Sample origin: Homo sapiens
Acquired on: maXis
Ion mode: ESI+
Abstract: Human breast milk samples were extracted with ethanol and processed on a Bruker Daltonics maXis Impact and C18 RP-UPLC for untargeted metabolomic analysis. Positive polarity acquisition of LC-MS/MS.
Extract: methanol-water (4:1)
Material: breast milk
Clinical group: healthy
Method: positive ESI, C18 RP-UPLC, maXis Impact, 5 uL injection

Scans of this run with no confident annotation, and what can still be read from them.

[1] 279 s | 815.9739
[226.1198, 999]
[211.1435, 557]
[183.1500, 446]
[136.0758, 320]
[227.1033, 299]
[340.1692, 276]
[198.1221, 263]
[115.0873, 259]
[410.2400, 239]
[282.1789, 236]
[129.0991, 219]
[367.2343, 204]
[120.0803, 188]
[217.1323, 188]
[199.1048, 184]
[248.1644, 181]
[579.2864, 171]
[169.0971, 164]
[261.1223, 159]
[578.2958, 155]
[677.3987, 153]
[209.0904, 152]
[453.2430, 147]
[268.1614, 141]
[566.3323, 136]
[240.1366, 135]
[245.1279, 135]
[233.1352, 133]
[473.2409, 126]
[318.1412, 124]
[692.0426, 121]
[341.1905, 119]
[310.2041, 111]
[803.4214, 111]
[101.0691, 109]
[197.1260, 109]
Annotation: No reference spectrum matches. No confident formula. By mass alone: 136.0758 C8H10NO+, 120.0803 C8H10N+, 115.0873 C5H11N2O+. Possible markers: 136.0758 (tyrosine immonium), 120.0803 (phenylalanine immonium).

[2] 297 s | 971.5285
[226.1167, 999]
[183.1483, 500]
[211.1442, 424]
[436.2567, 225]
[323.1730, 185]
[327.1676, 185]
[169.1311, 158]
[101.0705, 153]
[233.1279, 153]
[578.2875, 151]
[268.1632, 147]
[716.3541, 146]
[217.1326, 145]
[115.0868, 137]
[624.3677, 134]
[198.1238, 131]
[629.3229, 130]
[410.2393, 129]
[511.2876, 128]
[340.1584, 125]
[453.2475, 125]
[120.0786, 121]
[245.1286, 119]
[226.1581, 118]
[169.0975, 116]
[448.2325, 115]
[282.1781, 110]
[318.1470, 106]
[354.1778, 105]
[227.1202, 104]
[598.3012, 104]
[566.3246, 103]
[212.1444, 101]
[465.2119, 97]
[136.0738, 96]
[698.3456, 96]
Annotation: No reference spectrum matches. No confident formula. By mass alone: 115.0868 C5H11N2O+, 101.0705 C4H9N2O+.

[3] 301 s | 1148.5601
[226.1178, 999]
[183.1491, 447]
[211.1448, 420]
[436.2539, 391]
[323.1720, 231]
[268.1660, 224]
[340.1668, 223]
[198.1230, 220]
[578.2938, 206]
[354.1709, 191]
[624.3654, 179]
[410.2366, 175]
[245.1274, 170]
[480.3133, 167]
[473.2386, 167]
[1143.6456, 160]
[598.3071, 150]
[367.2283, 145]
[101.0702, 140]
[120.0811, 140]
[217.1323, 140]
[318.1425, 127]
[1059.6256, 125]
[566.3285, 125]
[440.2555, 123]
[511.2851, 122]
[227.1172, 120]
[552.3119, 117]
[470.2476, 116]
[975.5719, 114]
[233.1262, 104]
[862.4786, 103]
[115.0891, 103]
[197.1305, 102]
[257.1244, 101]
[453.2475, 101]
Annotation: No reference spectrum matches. No confident formula. By mass alone: 120.0811 C8H10N+, 101.0702 C4H9N2O+.

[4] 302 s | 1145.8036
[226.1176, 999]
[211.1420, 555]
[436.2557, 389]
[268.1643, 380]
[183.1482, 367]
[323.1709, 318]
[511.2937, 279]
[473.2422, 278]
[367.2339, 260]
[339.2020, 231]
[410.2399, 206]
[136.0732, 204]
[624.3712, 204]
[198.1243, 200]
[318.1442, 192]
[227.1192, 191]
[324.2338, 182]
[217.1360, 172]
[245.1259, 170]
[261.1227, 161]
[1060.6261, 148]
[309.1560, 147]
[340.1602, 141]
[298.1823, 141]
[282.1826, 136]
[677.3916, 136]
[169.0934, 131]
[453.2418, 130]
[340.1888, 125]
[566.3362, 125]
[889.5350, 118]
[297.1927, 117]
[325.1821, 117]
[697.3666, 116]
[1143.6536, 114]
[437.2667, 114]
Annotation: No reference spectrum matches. No confident formula.

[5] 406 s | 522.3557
[184.0725, 999] C5H15NO4P+
[104.1051, 128]
[339.2872, 111]
[522.3591, 106] precursor
[185.0732, 85]
[325.9575, 83]
[221.9902, 79]
[124.9970, 76]
[230.9586, 75]
[353.7860, 75]
[291.0785, 70]
[266.0370, 69]
[175.1563, 63]
[439.5090, 62]
[337.2824, 61]
[229.9641, 60]
[165.1719, 57]
[403.0205, 52]
[407.0409, 52]
[312.0165, 50]
[373.9876, 50]
[464.8894, 50]
[336.6910, 49]
[464.1712, 49]
Annotation: Ion formula C26H53NO7P+; adduct and structure open. Class: Glycerophospholipids. A better scan would help confirm this. Confidence 0.97.
